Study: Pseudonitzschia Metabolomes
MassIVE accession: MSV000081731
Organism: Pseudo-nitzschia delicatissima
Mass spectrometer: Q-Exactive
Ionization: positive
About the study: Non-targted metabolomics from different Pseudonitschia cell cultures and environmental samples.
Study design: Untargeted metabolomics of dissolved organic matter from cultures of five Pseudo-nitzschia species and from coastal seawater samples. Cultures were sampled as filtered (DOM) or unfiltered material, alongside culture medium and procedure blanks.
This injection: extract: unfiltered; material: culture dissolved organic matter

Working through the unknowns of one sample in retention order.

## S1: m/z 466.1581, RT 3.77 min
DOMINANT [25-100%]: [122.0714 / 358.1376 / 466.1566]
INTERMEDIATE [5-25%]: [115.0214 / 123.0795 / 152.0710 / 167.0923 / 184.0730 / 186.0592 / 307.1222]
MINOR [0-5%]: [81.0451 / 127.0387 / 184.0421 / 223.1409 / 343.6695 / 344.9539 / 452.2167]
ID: Fragments with one fitting formula: 152.0710 C8H10NO2+, 122.0714 C6H8N3+. Tentative formulas, best first: C20H28N5O4S2+ (89% of fragment height).

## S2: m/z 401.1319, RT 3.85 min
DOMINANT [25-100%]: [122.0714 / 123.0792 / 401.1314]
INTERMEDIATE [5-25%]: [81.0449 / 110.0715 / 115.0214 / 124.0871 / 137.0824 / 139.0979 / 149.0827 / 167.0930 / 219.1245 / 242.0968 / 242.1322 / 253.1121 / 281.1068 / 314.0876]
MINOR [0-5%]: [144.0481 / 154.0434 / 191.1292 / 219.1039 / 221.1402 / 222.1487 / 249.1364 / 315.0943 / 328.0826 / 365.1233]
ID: Fragments with one fitting formula: 167.0930 C7H11N4O+, 139.0979 C6H11N4+, 137.0824 C6H9N4+, 124.0871 C6H10N3+, 122.0714 C6H8N3+, 110.0715 C5H8N3+, 81.0449 C4H5N2+. Tentative formulas, best first: C16H25N4O4S2+ (100% of fragment height).

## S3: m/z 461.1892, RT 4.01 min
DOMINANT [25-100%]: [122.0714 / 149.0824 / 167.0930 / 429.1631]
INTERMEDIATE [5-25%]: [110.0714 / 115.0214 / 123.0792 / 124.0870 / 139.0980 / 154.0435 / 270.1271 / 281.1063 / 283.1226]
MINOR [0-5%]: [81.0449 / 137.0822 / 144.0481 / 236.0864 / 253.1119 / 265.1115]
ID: Neutral losses: CH4O to 429.1631. Fragments with one fitting formula: 167.0930 C7H11N4O+, 149.0824 C7H9N4+, 139.0980 C6H11N4+, 124.0870 C6H10N3+, 122.0714 C6H8N3+, 110.0714 C5H8N3+.
